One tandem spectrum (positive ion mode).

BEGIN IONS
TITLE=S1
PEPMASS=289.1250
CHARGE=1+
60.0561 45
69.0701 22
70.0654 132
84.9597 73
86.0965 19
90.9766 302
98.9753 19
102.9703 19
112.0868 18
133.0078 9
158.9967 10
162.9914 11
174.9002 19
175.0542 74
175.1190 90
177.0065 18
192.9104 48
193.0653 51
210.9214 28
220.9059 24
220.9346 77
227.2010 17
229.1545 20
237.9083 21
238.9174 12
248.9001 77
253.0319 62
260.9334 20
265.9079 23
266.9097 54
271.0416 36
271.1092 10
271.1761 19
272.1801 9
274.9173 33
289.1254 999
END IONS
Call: Fragments with one fitting formula: 86.0965 C5H12N+, 70.0654 C4H8N+, 69.0701 C5H9+. RT 93 s.

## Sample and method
Organism: Homo sapiens
Instrument: Q Exactive
Study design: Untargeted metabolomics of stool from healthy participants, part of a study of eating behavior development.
Method: C18 RP-UHPLC, Q Exactive, positive mode
Clinical group: healthy
Material: stool
Extract: ethanol-water (9:1)
Dataset: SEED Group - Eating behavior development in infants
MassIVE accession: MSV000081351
